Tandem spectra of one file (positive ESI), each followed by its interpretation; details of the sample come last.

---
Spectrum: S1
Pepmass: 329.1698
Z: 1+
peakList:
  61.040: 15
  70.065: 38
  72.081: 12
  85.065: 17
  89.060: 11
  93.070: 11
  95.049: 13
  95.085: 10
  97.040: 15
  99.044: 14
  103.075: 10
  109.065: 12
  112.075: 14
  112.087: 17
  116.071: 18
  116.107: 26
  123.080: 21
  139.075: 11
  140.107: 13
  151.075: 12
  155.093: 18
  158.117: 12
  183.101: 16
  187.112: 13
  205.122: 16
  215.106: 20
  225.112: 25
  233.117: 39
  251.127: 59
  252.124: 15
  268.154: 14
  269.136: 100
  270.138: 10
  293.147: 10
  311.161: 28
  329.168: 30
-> Best ion formula, uncertain: C15H25N2O6+. (p = 0.77). It comes off at 2.7 min.
Fragment ions: m/z 329.168 C15H25N2O6+ (precursor); m/z 311.161 C15H23N2O5+ loss of H2O; m/z 268.154 C14H22NO4+ loss of CH3NO2; m/z 251.127 C14H19O4+ loss of CH6N2O2; m/z 233.117 C14H17O3+ loss of CH8N2O3; m/z 225.112 C12H17O4+; m/z 215.106 C14H15O2+; m/z 205.122 C13H17O2+; m/z 187.112 C13H15O+; m/z 183.101 C10H15O3+; m/z 158.117 C8H16NO2+; m/z 151.075 C9H11O2+; m/z 140.107 C8H14NO+; m/z 139.075 C8H11O2+; m/z 123.080 C8H11O+; m/z 116.107 C6H14NO+; m/z 116.071 C5H10NO2+; m/z 112.075 C6H10NO+; m/z 109.065 C7H9O+; m/z 103.075 C5H11O2+; m/z 99.044 C5H7O2+; m/z 97.040 C4H5N2O+; m/z 95.085 C7H11+; m/z 95.049 C6H7O+; m/z 93.070 C7H9+; m/z 89.060 C4H9O2+; m/z 85.065 C5H9O+; m/z 72.081 C4H10N+; m/z 70.065 C4H8N+

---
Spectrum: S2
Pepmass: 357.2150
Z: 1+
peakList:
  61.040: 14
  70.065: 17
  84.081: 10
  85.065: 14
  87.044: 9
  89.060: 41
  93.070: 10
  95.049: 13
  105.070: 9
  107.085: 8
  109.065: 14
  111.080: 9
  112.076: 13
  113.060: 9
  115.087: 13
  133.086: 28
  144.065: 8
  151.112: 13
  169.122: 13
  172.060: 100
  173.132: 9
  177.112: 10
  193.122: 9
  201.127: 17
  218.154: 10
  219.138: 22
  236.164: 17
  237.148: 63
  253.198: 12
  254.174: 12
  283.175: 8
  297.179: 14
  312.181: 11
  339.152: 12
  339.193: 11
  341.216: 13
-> By mass alone: 173.132 C13H17+, 169.122 C10H17O2+, 151.112 C10H15O+, 144.065 C6H10NO3+, 133.086 C6H13O3+, 115.087 C5H11N2O+, 113.060 C6H9O2+, 112.076 C6H10NO+, 111.080 C7H11O+, 109.065 C7H9O+, 107.085 C8H11+, 105.070 C8H9+, 95.049 C6H7O+, 93.070 C7H9+, 89.060 C4H9O2+, 87.044 C4H7O2+, 85.065 C5H9O+, 84.081 C5H10N+, 70.065 C4H8N+. Commonly read as 133.086 (polyethylene glycol unit), 89.060 (polyethylene glycol unit), 70.065 (proline immonium), though other structures fit. It comes off at 2.7 min.

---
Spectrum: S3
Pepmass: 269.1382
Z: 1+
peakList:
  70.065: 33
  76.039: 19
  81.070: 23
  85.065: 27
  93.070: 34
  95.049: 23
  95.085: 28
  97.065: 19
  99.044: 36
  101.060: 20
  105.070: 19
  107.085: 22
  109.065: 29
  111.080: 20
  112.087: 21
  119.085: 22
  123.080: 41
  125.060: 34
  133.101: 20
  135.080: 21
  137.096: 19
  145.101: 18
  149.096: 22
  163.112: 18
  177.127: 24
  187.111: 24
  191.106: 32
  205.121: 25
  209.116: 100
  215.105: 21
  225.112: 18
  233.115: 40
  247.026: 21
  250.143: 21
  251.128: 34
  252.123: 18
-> Neutral losses: H2O to 251.128, C2H4O2 to 209.116, CH2O2 + H2O to 205.121, C6H10O4 to 123.080. By mass alone: 163.112 C11H15O+, 149.096 C10H13O+, 145.101 C11H13+, 137.096 C9H13O+, 135.080 C9H11O+, 133.101 C10H13+, 125.060 C7H9O2+, 123.080 C8H11O+, 119.085 C9H11+, 112.087 C5H10N3+, 111.080 C7H11O+, 109.065 C7H9O+, 107.085 C8H11+, 105.070 C8H9+, 101.060 C5H9O2+, 99.044 C5H7O2+, 97.065 C6H9O+, 95.085 C7H11+, 95.049 C6H7O+, 93.070 C7H9+, 85.065 C5H9O+, 81.070 C6H9+, 76.039 C2H6NO2+, 70.065 C4H8N+. Commonly read as 70.065 (proline immonium), though other structures fit. It comes off at 2.8 min.

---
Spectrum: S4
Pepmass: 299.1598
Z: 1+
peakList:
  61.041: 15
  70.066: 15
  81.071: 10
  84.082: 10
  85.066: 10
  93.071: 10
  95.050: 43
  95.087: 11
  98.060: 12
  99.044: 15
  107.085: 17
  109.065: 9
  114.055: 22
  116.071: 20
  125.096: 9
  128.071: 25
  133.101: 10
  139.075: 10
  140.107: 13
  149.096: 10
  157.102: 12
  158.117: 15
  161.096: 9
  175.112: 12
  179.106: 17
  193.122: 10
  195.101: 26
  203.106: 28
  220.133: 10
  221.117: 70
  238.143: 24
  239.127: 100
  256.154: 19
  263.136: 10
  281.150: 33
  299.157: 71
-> Neutral losses: H2O to 281.150, HNCO to 256.154. By mass alone: 158.117 C8H16NO2+, 149.096 C10H13O+, 140.107 C8H14NO+, 133.101 C10H13+, 128.071 C6H10NO2+, 125.096 C8H13O+, 116.071 C5H10NO2+, 114.055 C5H8NO2+, 109.065 C7H9O+, 107.085 C8H11+, 99.044 C5H7O2+, 98.060 C5H8NO+. It comes off at 2.8 min.

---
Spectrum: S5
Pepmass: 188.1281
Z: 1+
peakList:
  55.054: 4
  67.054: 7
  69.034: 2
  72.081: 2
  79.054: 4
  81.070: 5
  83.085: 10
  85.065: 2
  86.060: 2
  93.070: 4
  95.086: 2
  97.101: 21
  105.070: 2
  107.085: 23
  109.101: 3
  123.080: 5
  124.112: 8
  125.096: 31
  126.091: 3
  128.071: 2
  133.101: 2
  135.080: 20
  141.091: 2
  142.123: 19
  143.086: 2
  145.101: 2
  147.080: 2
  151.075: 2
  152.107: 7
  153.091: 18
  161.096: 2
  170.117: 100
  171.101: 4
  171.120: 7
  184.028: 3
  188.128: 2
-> [M+H]+ of C9H17NO3; best candidate, uncertain: 9-amino-9-oxononanoic acid, NC(=O)CCCCCCCC(=O)O. (p = 0.52). It comes off at 2.8 min.
Fragment ions: m/z 188.128 C9H18NO3+ (precursor); m/z 170.117 C9H16NO2+ loss of H2O; m/z 153.091 C9H13O2+ loss of H2O + NH3; m/z 152.107 C9H14NO+ loss of 2 H2O; m/z 142.123 C8H16NO+ loss of CH2O2; m/z 135.080 C9H11O+ loss of 2 H2O + NH3; m/z 125.096 C8H13O+ loss of CH5NO2; m/z 124.112 C8H14N+ loss of CH2O2 + H2O; m/z 123.080 C8H11O+ loss of CH7NO2; m/z 107.085 C8H11+ loss of CH7NO3; m/z 97.101 C7H13+ loss of C2H5NO3; m/z 83.085 C6H11+; m/z 81.070 C6H9+; m/z 67.054 C5H7+; m/z 55.054 C4H7+
Ranked candidates for C9H17NO3 [M+H]+: 52% 9-amino-9-oxononanoic acid, NC(=O)CCCCCCCC(=O)O; 7% 8-amino-7-oxononanoic acid, CC(N)C(=O)CCCCCC(=O)O; 5% 8-amino-2-methyl-8-oxooctanoic acid, CC(CCCCCC(N)=O)C(=O)O; 36% not listed

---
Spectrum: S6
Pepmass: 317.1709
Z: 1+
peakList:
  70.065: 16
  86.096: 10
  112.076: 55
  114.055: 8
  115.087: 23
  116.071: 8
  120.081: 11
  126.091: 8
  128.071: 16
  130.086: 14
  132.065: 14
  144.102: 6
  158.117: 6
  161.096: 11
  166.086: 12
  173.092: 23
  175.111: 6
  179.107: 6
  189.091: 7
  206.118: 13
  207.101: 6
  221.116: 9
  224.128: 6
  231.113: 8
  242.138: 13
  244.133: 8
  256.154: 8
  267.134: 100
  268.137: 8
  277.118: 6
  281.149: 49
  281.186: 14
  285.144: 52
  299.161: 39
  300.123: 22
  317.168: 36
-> Best ion formula, uncertain: C14H25N2O6+. (p = 0.79). It comes off at 2.8 min.
Fragment ions: m/z 317.168 C14H25N2O6+ (precursor); m/z 299.161 C14H23N2O5+ loss of H2O; m/z 285.144 C13H21N2O5+ loss of CH4O; m/z 281.149 C14H21N2O4+ loss of 2 H2O; m/z 267.134 C13H19N2O4+ loss of CH6O2; m/z 256.154 C13H22NO4+ loss of CH3NO2; m/z 242.138 C12H20NO4+ loss of C2H5NO2; m/z 231.113 C13H15N2O2+ loss of CH10O4; m/z 224.128 C12H18NO3+ loss of C2H7NO3; m/z 221.116 C13H17O3+ loss of CH8N2O3; m/z 207.101 C12H15O3+; m/z 206.118 C12H16NO2+; m/z 189.091 C12H13O2+; m/z 179.107 C11H15O2+; m/z 175.111 C12H15O+; m/z 173.092 C7H13N2O3+; m/z 166.086 C9H12NO2+; m/z 161.096 C11H13O+; m/z 158.117 C8H16NO2+; m/z 144.102 C7H14NO2+; m/z 132.065 C5H10NO3+; m/z 130.086 C6H12NO2+; m/z 128.071 C6H10NO2+; m/z 126.091 C7H12NO+; m/z 120.081 C8H10N+; m/z 116.071 C5H10NO2+; m/z 115.087 C5H11N2O+; m/z 114.055 C5H8NO2+; m/z 112.076 C6H10NO+; m/z 86.096 C5H12N+; m/z 70.065 C4H8N+

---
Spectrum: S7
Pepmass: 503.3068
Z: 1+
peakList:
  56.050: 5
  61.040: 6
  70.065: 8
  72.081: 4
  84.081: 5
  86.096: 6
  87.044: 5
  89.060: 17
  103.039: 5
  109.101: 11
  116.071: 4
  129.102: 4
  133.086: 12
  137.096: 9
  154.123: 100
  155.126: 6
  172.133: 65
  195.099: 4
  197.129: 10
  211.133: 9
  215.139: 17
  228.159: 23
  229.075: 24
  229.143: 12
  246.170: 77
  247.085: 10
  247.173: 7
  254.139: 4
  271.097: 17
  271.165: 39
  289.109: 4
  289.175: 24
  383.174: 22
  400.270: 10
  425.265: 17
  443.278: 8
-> Best ion formula, uncertain: C23H43N4O8+. (p = 0.57). It comes off at 2.8 min.
Fragment ions: m/z 425.265 C22H37N2O6+ loss of CH6N2O2; m/z 400.270 C21H38NO6+; m/z 289.175 C13H25N2O5+; m/z 271.165 C13H23N2O4+; m/z 254.139 C13H20NO4+; m/z 246.170 C12H24NO4+; m/z 229.143 C12H21O4+; m/z 228.159 C12H22NO3+; m/z 215.139 C10H19N2O3+; m/z 211.133 C12H19O3+; m/z 197.129 C10H17N2O2+; m/z 172.133 C9H18NO2+; m/z 154.123 C9H16NO+; m/z 137.096 C9H13O+; m/z 133.086 C6H13O3+; m/z 109.101 C8H13+; m/z 103.039 C4H7O3+; m/z 89.060 C4H9O2+; m/z 87.044 C4H7O2+; m/z 86.096 C5H12N+; m/z 84.081 C5H10N+; m/z 70.065 C4H8N+; m/z 56.050 C3H6N+

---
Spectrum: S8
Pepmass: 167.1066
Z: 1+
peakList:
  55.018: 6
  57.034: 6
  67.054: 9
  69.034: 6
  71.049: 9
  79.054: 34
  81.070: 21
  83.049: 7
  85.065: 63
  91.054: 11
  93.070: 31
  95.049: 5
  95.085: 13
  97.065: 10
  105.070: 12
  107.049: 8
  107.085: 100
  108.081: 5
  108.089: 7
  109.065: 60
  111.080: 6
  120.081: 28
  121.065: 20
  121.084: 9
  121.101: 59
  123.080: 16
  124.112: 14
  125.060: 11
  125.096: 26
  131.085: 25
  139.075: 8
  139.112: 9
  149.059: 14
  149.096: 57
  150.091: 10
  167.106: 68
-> Neutral losses: H2O to 149.096, C2H2O to 125.096, CH2O2 to 121.101, C2H4O2 to 107.085. By mass alone: 149.096 C10H13O+, 139.112 C9H15O+, 125.096 C8H13O+, 125.060 C7H9O2+, 123.080 C8H11O+, 121.101 C9H13+, 121.065 C8H9O+, 120.081 C8H10N+, 111.080 C7H11O+, 109.065 C7H9O+, 108.081 C7H10N+, 107.085 C8H11+, 107.049 C7H7O+, 105.070 C8H9+, 97.065 C6H9O+, 95.085 C7H11+, 95.049 C6H7O+, 93.070 C7H9+, 91.054 C7H7+, 85.065 C5H9O+, 83.049 C5H7O+, 81.070 C6H9+, 79.054 C6H7+, 71.049 C4H7O+, 69.034 C4H5O+, 67.054 C5H7+, 57.034 C3H5O+, 55.018 C3H3O+. Commonly read as 120.081 (phenylalanine immonium), though other structures fit. It comes off at 2.9 min.

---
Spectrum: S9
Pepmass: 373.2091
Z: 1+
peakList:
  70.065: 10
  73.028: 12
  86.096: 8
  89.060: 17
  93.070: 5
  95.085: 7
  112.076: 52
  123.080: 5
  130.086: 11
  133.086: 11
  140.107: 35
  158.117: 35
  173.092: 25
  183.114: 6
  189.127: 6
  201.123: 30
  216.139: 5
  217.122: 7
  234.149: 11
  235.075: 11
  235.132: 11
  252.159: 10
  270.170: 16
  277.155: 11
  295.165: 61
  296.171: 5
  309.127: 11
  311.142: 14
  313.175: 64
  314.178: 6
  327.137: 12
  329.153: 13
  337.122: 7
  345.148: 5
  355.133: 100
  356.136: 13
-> Best ion formula, uncertain: C16H29N4O6+. (p = 0.76). It comes off at 2.9 min.
Fragment ions: m/z 313.175 C15H25N2O5+ loss of CH4N2O; m/z 295.165 C15H23N2O4+ loss of CH6N2O2; m/z 277.155 C15H21N2O3+ loss of CH8N2O3; m/z 270.170 C14H24NO4+; m/z 252.159 C14H22NO3+; m/z 235.132 C14H19O3+; m/z 234.149 C14H20NO2+; m/z 217.122 C14H17O2+; m/z 201.123 C9H17N2O3+; m/z 189.127 C13H17O+; m/z 183.114 C9H15N2O2+; m/z 173.092 C7H13N2O3+; m/z 158.117 C8H16NO2+; m/z 140.107 C8H14NO+; m/z 133.086 C6H13O3+; m/z 130.086 C6H12NO2+; m/z 123.080 C8H11O+; m/z 112.076 C6H10NO+; m/z 95.085 C7H11+; m/z 93.070 C7H9+; m/z 89.060 C4H9O2+; m/z 86.096 C5H12N+; m/z 73.028 C3H5O2+; m/z 70.065 C4H8N+

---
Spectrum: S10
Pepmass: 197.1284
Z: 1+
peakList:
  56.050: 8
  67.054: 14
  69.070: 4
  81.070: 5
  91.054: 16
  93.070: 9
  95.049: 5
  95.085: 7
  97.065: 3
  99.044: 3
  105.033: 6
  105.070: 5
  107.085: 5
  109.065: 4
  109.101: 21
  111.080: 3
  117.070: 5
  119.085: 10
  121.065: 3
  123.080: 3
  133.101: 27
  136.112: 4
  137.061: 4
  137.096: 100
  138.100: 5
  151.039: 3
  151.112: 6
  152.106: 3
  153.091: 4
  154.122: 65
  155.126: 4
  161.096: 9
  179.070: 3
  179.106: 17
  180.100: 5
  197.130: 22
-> Ion C10H17N2O2+, likely [M+H]+ of C10H16N2O2; structure open. (p = 0.81). It comes off at 2.9 min.
Fragment ions: m/z 197.130 C10H17N2O2+ (precursor); m/z 154.122 C9H16NO+ loss of HNCO; m/z 153.091 C9H13O2+ loss of CH4N2; m/z 137.096 C9H13O+ loss of CH4N2O; m/z 137.061 C8H9O2+ loss of C2H8N2; m/z 136.112 C9H14N+ loss of CH3NO2; m/z 119.085 C9H11+ loss of CH6N2O2; m/z 117.070 C9H9+ loss of CH8N2O2; m/z 109.101 C8H13+ loss of C2H4N2O2; m/z 109.065 C7H9O+ loss of C3H8N2O; m/z 107.085 C8H11+ loss of C2H6N2O2; m/z 105.070 C8H9+ loss of C2H8N2O2; m/z 105.033 C7H5O+ loss of C3H12N2O; m/z 95.085 C7H11+; m/z 95.049 C6H7O+; m/z 93.070 C7H9+; m/z 91.054 C7H7+; m/z 81.070 C6H9+; m/z 69.070 C5H9+; m/z 67.054 C5H7+; m/z 56.050 C3H6N+

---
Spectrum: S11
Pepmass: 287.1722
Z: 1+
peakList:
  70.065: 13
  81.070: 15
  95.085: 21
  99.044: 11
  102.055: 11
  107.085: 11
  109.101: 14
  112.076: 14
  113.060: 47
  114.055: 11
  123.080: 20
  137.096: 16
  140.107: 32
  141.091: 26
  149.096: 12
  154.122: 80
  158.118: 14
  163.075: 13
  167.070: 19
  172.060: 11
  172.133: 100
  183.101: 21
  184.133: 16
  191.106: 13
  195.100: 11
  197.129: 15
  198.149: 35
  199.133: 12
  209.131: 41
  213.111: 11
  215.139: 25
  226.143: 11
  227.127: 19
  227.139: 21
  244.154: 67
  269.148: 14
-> By mass alone: 172.133 C9H18NO2+, 158.118 C8H16NO2+, 154.122 C9H16NO+, 149.096 C10H13O+, 141.091 C8H13O2+, 140.107 C8H14NO+, 137.096 C9H13O+, 123.080 C8H11O+, 114.055 C5H8NO2+, 113.060 C6H9O2+, 112.076 C6H10NO+, 109.101 C8H13+, 107.085 C8H11+, 102.055 C4H8NO2+, 99.044 C5H7O2+, 95.085 C7H11+, 81.070 C6H9+, 70.065 C4H8N+. It comes off at 2.9 min.

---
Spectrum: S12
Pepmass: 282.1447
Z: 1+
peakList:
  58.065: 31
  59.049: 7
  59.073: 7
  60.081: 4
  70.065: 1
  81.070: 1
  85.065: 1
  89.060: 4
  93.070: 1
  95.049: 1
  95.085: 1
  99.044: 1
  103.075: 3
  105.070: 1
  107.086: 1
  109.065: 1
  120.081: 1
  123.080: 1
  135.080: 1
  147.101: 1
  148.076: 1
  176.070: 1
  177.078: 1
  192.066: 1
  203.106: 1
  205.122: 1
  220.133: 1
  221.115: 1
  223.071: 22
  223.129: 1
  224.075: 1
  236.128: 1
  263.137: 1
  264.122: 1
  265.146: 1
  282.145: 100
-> Candidate ion formulas, none certain: C13H20N3O4+, score 0.70. The first would be C13H19N3O4 as [M+H]+. Assuming C13H20N3O4+: fragment formulas: 223.071 C10H11N2O4+, 103.075 C5H11O2+, 99.044 C5H7O2+, 95.049 C6H7O+, 93.070 C7H9+, 89.060 C4H9O2+, 60.081 C3H10N+, 59.049 C3H7O+, 58.065 C3H8N+. Neutral losses: C3H9N to 223.071. It comes off at 3.0 min.

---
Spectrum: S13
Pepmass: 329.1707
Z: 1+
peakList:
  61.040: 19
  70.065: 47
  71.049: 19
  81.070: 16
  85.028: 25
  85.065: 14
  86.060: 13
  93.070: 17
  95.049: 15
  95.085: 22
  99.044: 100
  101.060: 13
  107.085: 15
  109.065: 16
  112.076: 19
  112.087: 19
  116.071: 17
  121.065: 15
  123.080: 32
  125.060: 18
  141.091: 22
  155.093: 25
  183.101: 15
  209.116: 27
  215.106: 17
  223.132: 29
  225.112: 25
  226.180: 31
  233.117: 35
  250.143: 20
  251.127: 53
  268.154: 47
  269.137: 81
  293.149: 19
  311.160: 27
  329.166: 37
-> Best ion formula, uncertain: C15H25N2O6+. (p = 0.77). It comes off at 3.1 min.
Fragment ions: m/z 311.160 C15H23N2O5+ loss of H2O; m/z 293.149 C15H21N2O4+ loss of 2 H2O; m/z 269.137 C14H21O5+ loss of CH4N2O; m/z 268.154 C14H22NO4+ loss of CH3NO2; m/z 251.127 C14H19O4+ loss of CH6N2O2; m/z 250.143 C14H20NO3+ loss of CH5NO3; m/z 233.117 C14H17O3+ loss of CH8N2O3; m/z 226.180 C13H24NO2+; m/z 225.112 C12H17O4+; m/z 223.132 C13H19O3+; m/z 215.106 C14H15O2+; m/z 209.116 C12H17O3+; m/z 183.101 C10H15O3+; m/z 141.091 C8H13O2+; m/z 125.060 C7H9O2+; m/z 123.080 C8H11O+; m/z 121.065 C8H9O+; m/z 116.071 C5H10NO2+; m/z 112.076 C6H10NO+; m/z 109.065 C7H9O+; m/z 107.085 C8H11+; m/z 101.060 C5H9O2+; m/z 99.044 C5H7O2+; m/z 95.085 C7H11+; m/z 95.049 C6H7O+; m/z 93.070 C7H9+; m/z 86.060 C4H8NO+; m/z 85.065 C5H9O+; m/z 85.028 C4H5O2+; m/z 81.070 C6H9+; m/z 71.049 C4H7O+; m/z 70.065 C4H8N+

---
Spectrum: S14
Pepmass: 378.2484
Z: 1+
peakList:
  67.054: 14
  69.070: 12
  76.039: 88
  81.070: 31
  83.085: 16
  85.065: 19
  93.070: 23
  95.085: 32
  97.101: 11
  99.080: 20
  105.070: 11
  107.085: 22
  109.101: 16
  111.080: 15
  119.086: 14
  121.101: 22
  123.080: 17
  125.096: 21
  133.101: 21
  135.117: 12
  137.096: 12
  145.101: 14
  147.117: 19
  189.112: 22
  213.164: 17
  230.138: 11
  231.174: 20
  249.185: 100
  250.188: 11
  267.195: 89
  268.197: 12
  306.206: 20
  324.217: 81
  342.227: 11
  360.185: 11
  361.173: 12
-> Ion C18H36NO7+, likely [M+H]+ of C18H35NO7; structure open. (p = 0.84). It comes off at 3.1 min.
Fragment ions: m/z 342.227 C18H32NO5+ loss of 2 H2O; m/z 324.217 C18H30NO4+ loss of 3 H2O; m/z 306.206 C18H28NO3+ loss of H8O4; m/z 267.195 C16H27O3+; m/z 249.185 C16H25O2+; m/z 231.174 C16H23O+; m/z 230.138 C11H20NO4+; m/z 213.164 C16H21+; m/z 189.112 C9H17O4+; m/z 147.117 C11H15+; m/z 145.101 C11H13+; m/z 137.096 C9H13O+; m/z 135.117 C10H15+; m/z 133.101 C10H13+; m/z 125.096 C8H13O+; m/z 123.080 C8H11O+; m/z 121.101 C9H13+; m/z 119.086 C9H11+; m/z 111.080 C7H11O+; m/z 109.101 C8H13+; m/z 107.085 C8H11+; m/z 105.070 C8H9+; m/z 99.080 C6H11O+; m/z 97.101 C7H13+; m/z 95.085 C7H11+; m/z 93.070 C7H9+; m/z 85.065 C5H9O+; m/z 83.085 C6H11+; m/z 81.070 C6H9+; m/z 76.039 C2H6NO2+; m/z 69.070 C5H9+; m/z 67.054 C5H7+

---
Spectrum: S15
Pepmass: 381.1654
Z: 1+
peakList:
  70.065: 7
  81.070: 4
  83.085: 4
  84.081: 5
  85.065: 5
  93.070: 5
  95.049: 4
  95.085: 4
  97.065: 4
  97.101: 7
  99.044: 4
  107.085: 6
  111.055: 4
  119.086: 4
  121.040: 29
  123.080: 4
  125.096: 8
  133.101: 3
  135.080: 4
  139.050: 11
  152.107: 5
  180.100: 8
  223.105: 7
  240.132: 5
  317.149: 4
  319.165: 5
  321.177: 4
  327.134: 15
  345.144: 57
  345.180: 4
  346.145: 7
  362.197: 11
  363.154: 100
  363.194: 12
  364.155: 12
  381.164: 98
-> Candidate ion formulas, none certain: C18H25N2O7+, score 0.87. The first would be C18H24N2O7 as [M+H]+. Assuming C18H25N2O7+: assigned ions: 363.154 C18H23N2O6+, 345.144 C18H21N2O5+, 327.134 C18H19N2O4+, 319.165 C17H23N2O4+, 317.149 C17H21N2O4+, 152.107 C9H14NO+, 139.050 C6H7N2O2+, 125.096 C8H13O+, 121.040 C6H5N2O+, 107.085 C8H11+, 97.101 C7H13+, 95.049 C6H7O+, 93.070 C7H9+, 85.065 C5H9O+, 84.081 C5H10N+, 81.070 C6H9+, 70.065 C4H8N+. Neutral losses: H2O to 363.154, 2 H2O to 345.144, 3 H2O to 327.134. It comes off at 3.1 min.

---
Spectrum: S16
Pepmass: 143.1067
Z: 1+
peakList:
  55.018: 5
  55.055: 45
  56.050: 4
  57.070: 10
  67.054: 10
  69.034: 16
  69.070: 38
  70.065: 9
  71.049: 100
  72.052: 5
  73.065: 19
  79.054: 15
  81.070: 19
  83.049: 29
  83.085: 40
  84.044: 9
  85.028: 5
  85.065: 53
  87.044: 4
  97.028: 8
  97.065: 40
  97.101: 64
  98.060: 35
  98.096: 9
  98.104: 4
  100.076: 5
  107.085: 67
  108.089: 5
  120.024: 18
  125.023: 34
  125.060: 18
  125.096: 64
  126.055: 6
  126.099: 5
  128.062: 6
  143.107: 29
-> Ion C8H15O2+, likely [M+H]+ of C8H14O2; structure open. (p = 0.86). It comes off at 3.2 min.
Fragment ions: m/z 143.107 C8H15O2+ (precursor); m/z 125.096 C8H13O+ loss of H2O; m/z 107.085 C8H11+ loss of 2 H2O; m/z 97.101 C7H13+ loss of CH2O2; m/z 97.065 C6H9O+ loss of C2H6O; m/z 87.044 C4H7O2+ loss of C4H8; m/z 85.065 C5H9O+ loss of C3H6O; m/z 85.028 C4H5O2+ loss of C4H10; m/z 83.085 C6H11+ loss of C2H4O2; m/z 83.049 C5H7O+ loss of C3H8O; m/z 81.070 C6H9+ loss of C2H6O2; m/z 79.054 C6H7+ loss of C2H8O2; m/z 73.065 C4H9O+ loss of C4H6O; m/z 71.049 C4H7O+ loss of C4H8O; m/z 69.070 C5H9+ loss of C3H6O2; m/z 69.034 C4H5O+ loss of C4H10O; m/z 67.054 C5H7+ loss of C3H8O2; m/z 57.070 C4H9+ loss of C4H6O2; m/z 55.055 C4H7+ loss of C4H8O2; m/z 55.018 C3H3O+ loss of C5H12O

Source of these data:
Source given for the study: built environment
Acquired on: Q Exactive
Preparation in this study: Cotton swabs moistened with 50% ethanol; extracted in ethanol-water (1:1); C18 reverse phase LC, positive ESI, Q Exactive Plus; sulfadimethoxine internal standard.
This injection: surface location: door_handle_lab; material: metal surface swab; method: C18 positive ESI Q Exactive Plus; setting: research building; extract: 50% ethanol
Dataset: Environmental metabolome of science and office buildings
